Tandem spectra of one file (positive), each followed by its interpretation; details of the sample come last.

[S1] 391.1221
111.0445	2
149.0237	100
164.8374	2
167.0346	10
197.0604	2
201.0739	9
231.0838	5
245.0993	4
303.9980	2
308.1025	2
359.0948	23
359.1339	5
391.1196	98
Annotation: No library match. Candidate ion formulas, none certain: C14H24NaO11+ (81% of fragment height); C20H23O6S+ (81% of fragment height). Losses from the precursor: CH4O to 359.0948. RT 2.6 min.

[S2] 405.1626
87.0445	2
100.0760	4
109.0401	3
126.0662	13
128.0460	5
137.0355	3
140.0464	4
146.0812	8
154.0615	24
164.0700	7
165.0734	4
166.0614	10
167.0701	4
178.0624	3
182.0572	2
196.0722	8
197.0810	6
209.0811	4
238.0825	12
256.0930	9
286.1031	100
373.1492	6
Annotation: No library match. Formula: undetermined. Low-mass fragments fit 154.0615 C6H8N3O2+, 146.0812 C6H12NO3+, 126.0662 C5H8N3O+. RT 3.0 min.

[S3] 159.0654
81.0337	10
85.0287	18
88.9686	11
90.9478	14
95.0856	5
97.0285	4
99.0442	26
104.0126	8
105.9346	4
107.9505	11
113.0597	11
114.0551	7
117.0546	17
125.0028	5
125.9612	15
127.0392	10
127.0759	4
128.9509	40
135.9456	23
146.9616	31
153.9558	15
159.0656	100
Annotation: Likely formula C7H10O4 ([M+H]+, ion C7H11O4+). RT 2.7 min.

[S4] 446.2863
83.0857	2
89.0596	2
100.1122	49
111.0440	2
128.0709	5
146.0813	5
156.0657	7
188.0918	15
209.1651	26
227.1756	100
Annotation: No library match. Candidate ion formulas, none certain: C21H40N3O7+ (100% of fragment height). The first would be C21H39N3O7 as [M+H]+. Assuming C21H40N3O7+: assigned ions: 227.1756 C12H23N2O2+, 209.1651 C12H21N2O+, 188.0918 C8H14NO4+, 156.0657 C7H10NO3+, 146.0813 C6H12NO3+, 128.0709 C6H10NO2+, 100.1122 C6H14N+. RT 2.9 min.

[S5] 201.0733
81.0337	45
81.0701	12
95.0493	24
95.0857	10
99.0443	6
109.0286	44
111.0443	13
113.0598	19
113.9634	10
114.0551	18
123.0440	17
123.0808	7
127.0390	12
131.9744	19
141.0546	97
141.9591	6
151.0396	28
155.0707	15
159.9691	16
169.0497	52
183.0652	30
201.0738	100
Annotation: Tentative composition C7H14NaO5+. RT 2.7 min.
Peak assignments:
81.0337: C5H5O+
81.0701: C6H9+
95.0493: C6H7O+
99.0443: C5H7O2+
109.0286: C6H5O2+ (CH9NaO3 lost)
111.0443: C6H7O2+ (CH7NaO3 lost)
113.0598: C6H9O2+ (CH5NaO3 lost)
123.0440: C7H7O2+ (H7NaO3 lost)
127.0390: C6H7O3+ (CH7NaO2 lost)
141.0546: C7H9O3+ (H5NaO2 lost)
201.0738: C7H14NaO5+ precursor

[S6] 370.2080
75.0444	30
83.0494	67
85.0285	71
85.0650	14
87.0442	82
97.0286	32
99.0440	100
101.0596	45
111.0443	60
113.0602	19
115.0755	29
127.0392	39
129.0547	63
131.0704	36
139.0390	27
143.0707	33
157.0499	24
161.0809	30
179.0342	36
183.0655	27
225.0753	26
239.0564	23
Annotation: Tentative composition C15H32NO9+. Another ion of the same compound would help confirm this. RT 3.0 min.
Peak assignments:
75.0444: C3H7O2+
83.0494: C5H7O+
85.0285: C4H5O2+
85.0650: C5H9O+
87.0442: C4H7O2+
97.0286: C5H5O2+
99.0440: C5H7O2+
101.0596: C5H9O2+
111.0443: C6H7O2+
113.0602: C6H9O2+
115.0755: C6H11O2+
127.0392: C6H7O3+
129.0547: C6H9O3+
131.0704: C6H11O3+
139.0390: C7H7O3+
143.0707: C7H11O3+
157.0499: C7H9O4+
161.0809: C7H13O4+
179.0342: C9H7O4+
183.0655: C9H11O4+

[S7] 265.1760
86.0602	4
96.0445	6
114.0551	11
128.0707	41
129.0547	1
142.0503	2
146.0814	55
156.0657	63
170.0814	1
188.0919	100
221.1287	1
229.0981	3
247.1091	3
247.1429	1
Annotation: Tentative composition C11H25N2O5+. Another ion of the same compound would help confirm this. RT 2.8 min.
Peak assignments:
96.0445: C5H6NO+
114.0551: C5H8NO2+
128.0707: C6H10NO2+
146.0814: C6H12NO3+
188.0919: C8H14NO4+ (C3H11NO lost)

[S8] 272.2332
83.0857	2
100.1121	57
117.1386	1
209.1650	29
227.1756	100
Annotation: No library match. Candidate ion formulas, none certain: C14H30N3O2+ (100% of fragment height). The first would be C14H29N3O2 as [M+H]+. Assuming C14H30N3O2+: fragment formulas: 227.1756 C12H23N2O2+, 209.1650 C12H21N2O+, 100.1121 C6H14N+. Losses from the precursor: C2H7N to 227.1756. RT 2.8 min.

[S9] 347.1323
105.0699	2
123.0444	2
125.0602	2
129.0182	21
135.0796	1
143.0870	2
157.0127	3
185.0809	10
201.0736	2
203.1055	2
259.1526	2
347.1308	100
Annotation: Tentative composition C13H24NaO9+. RT 3.0 min.
Peak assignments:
105.0699: C8H9+
123.0444: C7H7O2+
125.0602: C7H9O2+
129.0182: C5H5O4+
135.0796: C9H11O+
157.0127: C6H5O5+
185.0809: C9H13O4+
201.0736: C7H14NaO5+
259.1526: C11H24NaO5+ (C2O4 lost)
347.1308: C13H24NaO9+ precursor

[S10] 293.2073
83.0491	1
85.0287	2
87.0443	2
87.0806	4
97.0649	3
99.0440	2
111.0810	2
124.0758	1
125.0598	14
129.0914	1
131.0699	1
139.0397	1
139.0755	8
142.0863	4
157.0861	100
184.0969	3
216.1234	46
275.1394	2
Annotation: Tentative composition C13H29N2O5+. Another ion of the same compound would help confirm this. RT 2.6 min.
Peak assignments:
87.0806: C5H11O+
125.0598: C7H9O2+
139.0755: C8H11O2+
157.0861: C8H13O3+
216.1234: C10H18NO4+ (C3H11NO lost)

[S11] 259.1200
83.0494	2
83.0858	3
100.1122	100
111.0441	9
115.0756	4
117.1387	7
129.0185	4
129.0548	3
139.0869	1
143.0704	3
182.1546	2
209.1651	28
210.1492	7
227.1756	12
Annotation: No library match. Formula: undetermined. Low-mass fragments fit 117.1387 C6H17N2+, 111.0441 C6H7O2+, 100.1122 C6H14N+. RT 3.1 min.

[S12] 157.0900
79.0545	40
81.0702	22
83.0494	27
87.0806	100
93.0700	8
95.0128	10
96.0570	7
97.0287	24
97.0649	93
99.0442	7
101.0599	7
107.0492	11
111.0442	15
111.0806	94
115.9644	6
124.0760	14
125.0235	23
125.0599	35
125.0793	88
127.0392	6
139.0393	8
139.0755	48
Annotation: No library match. Formula: undetermined. RT 2.7 min.

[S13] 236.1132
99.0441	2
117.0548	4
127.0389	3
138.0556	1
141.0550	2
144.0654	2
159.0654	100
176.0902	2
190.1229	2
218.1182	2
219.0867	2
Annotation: [M+NH4]+ of C9H14O6, probably triacetin, CC(=O)OCC(COC(C)=O)OC(C)=O. RT 2.8 min.
Chance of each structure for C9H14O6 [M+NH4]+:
0.81 triacetin, CC(=O)OCC(COC(C)=O)OC(C)=O
0.04 1,1-diacetyloxypropan-2-yl acetate, CC(=O)OC(C)C(OC(C)=O)OC(C)=O
0.15 something else
Peak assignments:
159.0654: C7H11O4+ (C2H7NO2 lost)

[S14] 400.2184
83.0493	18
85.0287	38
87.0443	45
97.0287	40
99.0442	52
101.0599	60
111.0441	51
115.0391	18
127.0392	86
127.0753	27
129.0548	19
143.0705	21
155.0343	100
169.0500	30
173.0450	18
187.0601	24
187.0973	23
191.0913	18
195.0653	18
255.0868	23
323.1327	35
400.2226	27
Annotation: Tentative composition C16H34NO10+. RT 2.8 min.
Peak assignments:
83.0493: C5H7O+
85.0287: C4H5O2+
87.0443: C4H7O2+
97.0287: C5H5O2+
99.0442: C5H7O2+
101.0599: C5H9O2+
111.0441: C6H7O2+
115.0391: C5H7O3+
127.0392: C6H7O3+
127.0753: C7H11O2+
129.0548: C6H9O3+
143.0705: C7H11O3+
155.0343: C7H7O4+
169.0500: C8H9O4+
173.0450: C7H9O5+
187.0601: C8H11O5+
187.0973: C9H15O4+
191.0913: C8H15O5+
195.0653: C10H11O4+
400.2226: C16H34NO10+ precursor

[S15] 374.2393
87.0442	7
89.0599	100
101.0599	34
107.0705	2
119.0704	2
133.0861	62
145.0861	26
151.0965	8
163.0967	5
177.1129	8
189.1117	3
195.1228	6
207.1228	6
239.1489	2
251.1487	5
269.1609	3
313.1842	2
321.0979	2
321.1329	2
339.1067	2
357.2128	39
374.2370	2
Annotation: Tentatively 1,3-bis[2-[2-(2-hydroxyethoxy)ethoxy]ethoxy]propan-2-ol, OCCOCCOCCOCC(O)COCCOCCOCCO or a related isomer (C15H32O9, [M+NH4]+). RT 3.0 min.
Chance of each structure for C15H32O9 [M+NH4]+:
0.32 1,3-bis[2-[2-(2-hydroxyethoxy)ethoxy]ethoxy]propan-2-ol, OCCOCCOCCOCC(O)COCCOCCOCCO
0.07 OCCOCCOCC(COCCOCCO)OCCOCCO
0.04 OCCOCCOCCOCCOCCOCCOCC(O)CO
0.57 something else
Peak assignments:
87.0442: C4H7O2+
89.0599: C4H9O2+
101.0599: C5H9O2+
133.0861: C6H13O3+
145.0861: C7H13O3+
151.0965: C6H15O4+
163.0967: C7H15O4+
177.1129: C8H17O4+
195.1228: C8H19O5+
357.2128: C15H33O9+ (NH3 lost)
374.2370: C15H36NO9+ precursor

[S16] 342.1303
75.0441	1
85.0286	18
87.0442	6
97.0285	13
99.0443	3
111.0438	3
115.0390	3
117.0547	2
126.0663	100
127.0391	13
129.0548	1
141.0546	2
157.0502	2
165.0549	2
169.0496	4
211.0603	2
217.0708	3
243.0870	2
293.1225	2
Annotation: Likely formula C14H19N3O7 ([M+H]+, ion C14H20N3O7+). A better scan would help confirm this. RT 3.0 min.
Chance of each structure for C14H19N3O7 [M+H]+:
0.28 CC(=O)OC1C(CO)OC(n2cc(C)c(N)nc2=O)C1OC(C)=O
0.11 CC(=O)OCC1OC(n2cc(C)c(N)nc2=O)C(O)C1OC(C)=O
0.03 CC(=O)OC1C(CO)OC(n2cc(C)c(N)nc2=O)C1(O)C(C)=O
0.58 something else
Peak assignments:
85.0286: C4H5O2+
87.0442: C4H7O2+
97.0285: C5H5O2+
126.0663: C5H8N3O+
127.0391: C6H7O3+
169.0496: C8H9O4+

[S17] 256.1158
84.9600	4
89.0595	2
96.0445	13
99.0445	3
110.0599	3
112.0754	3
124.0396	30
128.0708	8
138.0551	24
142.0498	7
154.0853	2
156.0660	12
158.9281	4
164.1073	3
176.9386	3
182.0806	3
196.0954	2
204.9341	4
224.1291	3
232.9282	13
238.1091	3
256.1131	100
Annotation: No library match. Candidate ion formulas, none certain: C10H19NNaO5+ (63% of fragment height). Low-mass fragments fit 128.0708 C6H10NO2+, 112.0754 C6H10NO+, 99.0445 C5H7O2+, 89.0595 C4H9O2+. RT 3.0 min.

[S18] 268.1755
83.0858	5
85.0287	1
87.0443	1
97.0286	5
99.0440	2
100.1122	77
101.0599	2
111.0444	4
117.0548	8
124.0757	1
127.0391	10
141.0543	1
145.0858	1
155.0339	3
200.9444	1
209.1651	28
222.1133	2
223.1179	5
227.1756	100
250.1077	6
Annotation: The ion is C11H26NO6+. A better scan would help confirm this. Much of the strong signal is not assigned to this ion. RT 2.9 min.

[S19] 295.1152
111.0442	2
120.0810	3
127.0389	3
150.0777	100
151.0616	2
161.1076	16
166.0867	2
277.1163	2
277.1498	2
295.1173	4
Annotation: Likely formula C11H14N6O4 ([M+H]+, ion C11H15N6O4+). A better scan would help confirm this. RT 3.0 min.
Chance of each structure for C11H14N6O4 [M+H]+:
0.17 COC(=O)C(NC(=O)Nc1ncnc2nc[nH]c12)C(C)O (in silico)
0.83 something else
Peak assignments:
150.0777: C6H8N5+
295.1173: C11H15N6O4+ precursor

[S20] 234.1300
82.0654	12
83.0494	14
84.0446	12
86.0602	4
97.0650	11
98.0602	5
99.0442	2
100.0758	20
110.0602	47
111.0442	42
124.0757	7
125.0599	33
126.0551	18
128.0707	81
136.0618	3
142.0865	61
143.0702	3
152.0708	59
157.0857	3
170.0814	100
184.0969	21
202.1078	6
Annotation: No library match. Formula: undetermined. Low-mass fragments fit 82.0654 C5H8N+. RT 3.0 min.

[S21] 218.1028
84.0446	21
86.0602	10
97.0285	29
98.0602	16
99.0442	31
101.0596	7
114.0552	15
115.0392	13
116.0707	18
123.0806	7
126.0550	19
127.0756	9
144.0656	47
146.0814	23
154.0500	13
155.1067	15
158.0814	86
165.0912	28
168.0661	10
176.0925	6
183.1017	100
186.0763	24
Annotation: Likely formula C9H15NO5 ([M+H]+, ion C9H16NO5+). Class: Carboxylic acids and derivatives. RT 3.0 min.
Chance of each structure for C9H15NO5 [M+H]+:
0.45 dimethyl (2S)-2-acetamidopentanedioate, COC(=O)CCC(NC(C)=O)C(=O)OC
0.16 2-(butanoylamino)pentanedioic acid, CCCC(=O)NC(CCC(=O)O)C(=O)O
0.39 something else
Peak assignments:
84.0446: C4H6NO+
86.0602: C4H8NO+
97.0285: C5H5O2+
98.0602: C5H8NO+
99.0442: C5H7O2+
101.0596: C5H9O2+
114.0552: C5H8NO2+
115.0392: C5H7O3+
116.0707: C5H10NO2+
123.0806: C8H11O+ (CH5NO4 lost)
126.0550: C6H8NO2+ (C3H8O3 lost)
127.0756: C7H11O2+ (C2H5NO3 lost)
144.0656: C6H10NO3+ (C3H6O2 lost)
146.0814: C6H12NO3+ (C3H4O2 lost)
154.0500: C7H8NO3+ (C2H8O2 lost)
158.0814: C7H12NO3+ (C2H4O2 lost)
168.0661: C8H10NO3+ (CH6O2 lost)
176.0925: C7H14NO4+ (C2H2O lost)
186.0763: C8H12NO4+ (CH4O lost)

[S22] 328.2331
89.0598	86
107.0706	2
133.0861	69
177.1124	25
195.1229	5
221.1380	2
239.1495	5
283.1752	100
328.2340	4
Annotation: Tentatively CCOCCOCCOCCOCCOCCOCCO (C14H30O7, [M+NH4]+). RT 2.9 min.
Chance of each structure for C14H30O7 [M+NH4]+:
0.63 CCOCCOCCOCCOCCOCCOCCO
0.37 something else
Peak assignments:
89.0598: C4H9O2+
133.0861: C6H13O3+
177.1124: C8H17O4+
195.1229: C8H19O5+
239.1495: C10H23O6+ (C4H11NO lost)
283.1752: C12H27O7+ (C2H7N lost)
328.2340: C14H34NO7+ precursor

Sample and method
Source given for the study: environmental samples
Instrument: Q Exactive
Setting: coral reef, Moorea
Extract: solid-phase extraction (PPL)
Material: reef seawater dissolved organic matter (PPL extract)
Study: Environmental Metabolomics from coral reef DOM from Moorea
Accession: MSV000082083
